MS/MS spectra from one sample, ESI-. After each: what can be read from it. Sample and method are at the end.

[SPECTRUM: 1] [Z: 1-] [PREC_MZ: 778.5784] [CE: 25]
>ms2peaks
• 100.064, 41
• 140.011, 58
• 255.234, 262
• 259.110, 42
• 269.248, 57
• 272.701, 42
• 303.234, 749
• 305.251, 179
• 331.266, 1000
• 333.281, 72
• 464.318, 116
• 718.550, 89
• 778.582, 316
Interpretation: C45H81NO7P-; most likely C45H82NO7P as [M-H]-. No structure assigned. Likely class: Glycerophospholipids. This scan alone may not settle the call. Confidence 0.92. tR 12.5 min.

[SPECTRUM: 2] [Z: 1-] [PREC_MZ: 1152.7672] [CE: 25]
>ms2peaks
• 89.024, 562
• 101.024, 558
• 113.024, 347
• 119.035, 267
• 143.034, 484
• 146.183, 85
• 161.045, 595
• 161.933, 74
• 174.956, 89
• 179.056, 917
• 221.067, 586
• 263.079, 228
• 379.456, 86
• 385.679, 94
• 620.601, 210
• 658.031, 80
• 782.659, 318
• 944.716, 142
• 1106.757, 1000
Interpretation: Ion formula C59H110NO20-; adduct and structure open. Likely class: Sphingolipids. This ion alone may not settle the call. Confidence 0.95. tR 12.4 min.

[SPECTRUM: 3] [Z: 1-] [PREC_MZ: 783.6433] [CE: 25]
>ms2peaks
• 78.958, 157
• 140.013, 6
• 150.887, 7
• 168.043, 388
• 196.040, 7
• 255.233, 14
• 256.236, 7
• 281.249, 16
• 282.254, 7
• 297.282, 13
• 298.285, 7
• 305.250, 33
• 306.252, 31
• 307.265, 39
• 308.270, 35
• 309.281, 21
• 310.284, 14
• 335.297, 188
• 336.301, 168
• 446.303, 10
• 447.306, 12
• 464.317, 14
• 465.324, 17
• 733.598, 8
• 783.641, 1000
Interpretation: Likely the lipid SM 40:2;O2 (C45H89N2O6P, [M-H]-). This scan alone may not settle the call. Confidence 0.80. tR 12.4 min.

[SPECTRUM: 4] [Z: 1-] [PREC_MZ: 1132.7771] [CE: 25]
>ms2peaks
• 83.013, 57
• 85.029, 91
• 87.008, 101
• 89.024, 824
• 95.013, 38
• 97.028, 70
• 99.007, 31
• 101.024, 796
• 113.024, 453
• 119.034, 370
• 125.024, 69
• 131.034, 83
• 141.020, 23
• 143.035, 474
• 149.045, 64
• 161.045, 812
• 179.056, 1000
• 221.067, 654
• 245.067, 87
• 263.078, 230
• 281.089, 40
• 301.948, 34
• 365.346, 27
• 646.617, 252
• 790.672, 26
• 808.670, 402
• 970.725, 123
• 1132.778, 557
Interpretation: Losses from the precursor: C6H10O5 to 970.725, C12H20O10 to 808.670. Assigned ions: 179.056 C6H11O6-, 161.045 C6H9O5-. C60H110NO18-; most likely C60H111NO18 as [M-H]-. No structure assigned. Likely class: Sphingolipids. Confidence 0.87. tR 12.5 min.
Possible structures for C60H111NO18 [M-H]- (probability): CCCCCCCCC=CCCCCCCCCCCCCCC(=O)NC(COC1OC(CO)C(OC2OC(CO)C(OC3OC(CO)C(O)C(O)C3O)C(O)C2O)C(O)C1O)C(O)C=CCCCCCCCCCCCCC: 13%; iGb3Cer d18:1/24:1, CCCCCCCCC=CCCCCCCCCCCCCCC(=O)NC(COC1OC(CO)C(OC2OC(CO)C(O)C(OC3OC(CO)C(O)C(O)C3O)C2O)C(O)C1O)C(O)C=CCCCCCCCCCCCCC: 4%; not listed: 83%

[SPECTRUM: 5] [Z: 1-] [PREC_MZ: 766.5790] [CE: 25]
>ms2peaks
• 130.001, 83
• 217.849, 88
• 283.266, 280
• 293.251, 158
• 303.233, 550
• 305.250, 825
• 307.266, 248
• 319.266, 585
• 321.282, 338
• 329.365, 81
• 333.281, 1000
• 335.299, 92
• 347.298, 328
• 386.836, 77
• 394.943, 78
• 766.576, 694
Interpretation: Assigned ions: 333.281 C22H37O2-, 305.250 C20H33O2-. C44H81NO7P-; most likely C44H82NO7P as [M-H]-. No structure assigned. Likely class: Glycerophospholipids. Confidence 0.78. tR 12.5 min.

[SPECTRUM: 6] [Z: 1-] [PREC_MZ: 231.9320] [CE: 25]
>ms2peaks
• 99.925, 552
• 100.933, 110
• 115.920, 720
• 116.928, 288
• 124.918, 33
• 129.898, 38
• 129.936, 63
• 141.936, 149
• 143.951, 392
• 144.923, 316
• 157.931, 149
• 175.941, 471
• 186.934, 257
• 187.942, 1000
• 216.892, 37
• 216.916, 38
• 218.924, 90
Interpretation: Likely inorganic or metal-containing ion. Confidence 0.80. tR 12.5 min.

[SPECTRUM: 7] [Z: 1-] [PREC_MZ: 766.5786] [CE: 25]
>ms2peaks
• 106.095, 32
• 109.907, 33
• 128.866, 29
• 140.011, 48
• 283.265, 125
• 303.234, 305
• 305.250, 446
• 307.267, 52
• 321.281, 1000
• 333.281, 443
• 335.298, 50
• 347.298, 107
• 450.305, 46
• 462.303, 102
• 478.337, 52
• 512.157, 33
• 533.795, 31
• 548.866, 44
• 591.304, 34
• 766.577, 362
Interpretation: Assigned ions: 321.281 C21H37O2-, 305.250 C20H33O2-. Tentative composition C44H81NO7P-. tR 12.4 min.

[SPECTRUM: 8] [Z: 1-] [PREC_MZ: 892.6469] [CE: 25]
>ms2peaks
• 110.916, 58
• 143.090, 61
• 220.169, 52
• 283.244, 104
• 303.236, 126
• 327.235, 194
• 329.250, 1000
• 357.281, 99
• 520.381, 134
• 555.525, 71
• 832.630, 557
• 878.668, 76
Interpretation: Main product ions: 357.281 C24H37O2-, 329.250 C22H33O2-, 327.235 C22H31O2-, 283.244 C21H31-. A weak lead: PC O-42:6, C50H90NO7P, [M+HCOO]-. Confidence 0.57. tR 12.4 min.

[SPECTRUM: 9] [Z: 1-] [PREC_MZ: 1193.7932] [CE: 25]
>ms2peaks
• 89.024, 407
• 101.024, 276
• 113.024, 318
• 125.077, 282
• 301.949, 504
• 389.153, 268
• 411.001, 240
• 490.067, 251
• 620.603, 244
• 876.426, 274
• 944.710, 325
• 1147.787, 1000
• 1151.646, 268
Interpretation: Losses from the precursor: CH2O2 to 1147.787. Ion formula C61H113N2O20-; adduct and structure open. Likely class: Sphingolipids. This scan alone may not settle the call. Confidence 0.95. tR 12.4 min.

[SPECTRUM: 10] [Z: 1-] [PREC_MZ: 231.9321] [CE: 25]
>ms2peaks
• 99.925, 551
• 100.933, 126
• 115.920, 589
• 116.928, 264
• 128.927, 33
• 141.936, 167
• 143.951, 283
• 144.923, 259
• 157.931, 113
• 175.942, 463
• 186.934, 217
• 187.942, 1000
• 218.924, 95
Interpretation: Likely inorganic or metal-containing ion. Confidence 0.80. tR 12.4 min.

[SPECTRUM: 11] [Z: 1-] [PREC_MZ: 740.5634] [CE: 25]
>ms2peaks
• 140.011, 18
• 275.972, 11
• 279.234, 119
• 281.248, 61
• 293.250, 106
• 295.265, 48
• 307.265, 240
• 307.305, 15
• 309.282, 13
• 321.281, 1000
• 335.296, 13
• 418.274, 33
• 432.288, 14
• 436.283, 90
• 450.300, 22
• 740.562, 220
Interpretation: Tentative composition C42H79NO7P-. tR 12.3 min.

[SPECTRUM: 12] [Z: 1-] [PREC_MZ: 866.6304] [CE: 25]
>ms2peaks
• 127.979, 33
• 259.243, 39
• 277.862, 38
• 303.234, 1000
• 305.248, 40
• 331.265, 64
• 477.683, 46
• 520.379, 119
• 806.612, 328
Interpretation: A weak lead: PC O-40:5, C48H88NO7P, [M+HCOO]-. Confidence 0.57. tR 12.3 min.

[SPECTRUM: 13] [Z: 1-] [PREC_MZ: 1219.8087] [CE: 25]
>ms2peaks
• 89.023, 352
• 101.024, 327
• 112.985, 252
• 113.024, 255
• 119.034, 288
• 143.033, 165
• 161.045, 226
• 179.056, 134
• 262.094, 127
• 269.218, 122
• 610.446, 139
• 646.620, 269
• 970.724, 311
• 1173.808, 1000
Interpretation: Tentative composition C63H115N2O20-. This ion alone may not settle the call. tR 12.5 min.

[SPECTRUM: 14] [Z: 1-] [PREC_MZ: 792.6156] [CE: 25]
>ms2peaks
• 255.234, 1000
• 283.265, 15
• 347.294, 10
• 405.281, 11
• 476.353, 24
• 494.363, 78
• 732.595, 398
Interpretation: Losses from the precursor: C2H4O2 to 732.595. Fragment formulas: 732.595 C41H83NO7P-, 494.363 C25H53NO6P-, 255.234 C16H31O2-. A weak lead: PC O-34:0, C42H86NO7P, [M+HCOO]-. Confidence 0.68. tR 12.5 min.

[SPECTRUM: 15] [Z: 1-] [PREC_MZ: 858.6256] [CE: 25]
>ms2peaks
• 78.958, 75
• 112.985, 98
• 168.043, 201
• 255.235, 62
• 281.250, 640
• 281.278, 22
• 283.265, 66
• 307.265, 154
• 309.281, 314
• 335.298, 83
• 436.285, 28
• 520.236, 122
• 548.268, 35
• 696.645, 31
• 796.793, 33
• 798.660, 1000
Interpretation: Assigned ions: 335.298 C22H39O2-, 309.281 C20H37O2-, 307.265 C20H35O2-, 281.250 C18H33O2-, 168.043 C4H11NO4P-, 78.958 O3P-. Ion formula C47H89NO10P-; adduct and structure open. Likely class: Glycerophospholipids. Confidence 0.94. tR 12.5 min.

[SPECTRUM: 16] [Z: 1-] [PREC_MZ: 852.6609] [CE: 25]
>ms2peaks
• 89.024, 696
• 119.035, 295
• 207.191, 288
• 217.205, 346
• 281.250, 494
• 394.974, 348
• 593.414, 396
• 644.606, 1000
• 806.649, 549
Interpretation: Tentative composition C49H90NO10-. tR 12.4 min.

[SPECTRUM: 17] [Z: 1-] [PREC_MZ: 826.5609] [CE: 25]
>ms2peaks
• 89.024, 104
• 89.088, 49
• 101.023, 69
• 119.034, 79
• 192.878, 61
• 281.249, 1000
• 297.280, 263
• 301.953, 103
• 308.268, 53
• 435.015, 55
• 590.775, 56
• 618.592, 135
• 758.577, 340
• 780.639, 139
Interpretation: A weak lead: PE 37:1, C42H82NO8P, [M-H+HCOONa]-. This ion alone may not settle the call. Confidence 0.53. tR 12.4 min.

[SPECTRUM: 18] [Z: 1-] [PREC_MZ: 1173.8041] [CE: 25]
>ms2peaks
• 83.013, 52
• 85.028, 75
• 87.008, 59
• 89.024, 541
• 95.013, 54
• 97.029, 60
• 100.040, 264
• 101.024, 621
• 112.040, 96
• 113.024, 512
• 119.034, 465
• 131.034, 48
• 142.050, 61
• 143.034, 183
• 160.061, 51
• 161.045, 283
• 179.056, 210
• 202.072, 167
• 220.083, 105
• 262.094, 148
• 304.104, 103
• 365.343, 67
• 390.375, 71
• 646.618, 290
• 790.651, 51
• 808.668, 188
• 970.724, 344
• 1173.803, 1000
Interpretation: Losses from the precursor: C8H13NO5 to 970.724. Fragments: 970.724 C54H100NO13-, 808.668 C48H90NO8-, 179.056 C6H11O6-, 161.045 C6H9O5-. Ion formula C62H113N2O18-; adduct and structure open. tR 12.4 min.

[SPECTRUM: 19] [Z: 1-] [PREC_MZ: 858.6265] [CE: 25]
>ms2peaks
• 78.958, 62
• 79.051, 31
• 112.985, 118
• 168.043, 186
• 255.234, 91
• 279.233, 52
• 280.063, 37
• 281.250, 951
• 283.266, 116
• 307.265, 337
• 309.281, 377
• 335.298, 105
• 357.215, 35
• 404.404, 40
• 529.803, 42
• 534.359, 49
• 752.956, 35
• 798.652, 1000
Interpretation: Ion formula C47H89NO10P-; adduct and structure open. Likely class: Glycerophospholipids. Confidence 0.94. tR 12.4 min.

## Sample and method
Species: Homo sapiens
MS platform: ABI Sciex 6600 TripleTOF
Genotype: circLARP2 knockout
Strain: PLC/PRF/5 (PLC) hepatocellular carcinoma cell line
Material: Cultured cells
Sample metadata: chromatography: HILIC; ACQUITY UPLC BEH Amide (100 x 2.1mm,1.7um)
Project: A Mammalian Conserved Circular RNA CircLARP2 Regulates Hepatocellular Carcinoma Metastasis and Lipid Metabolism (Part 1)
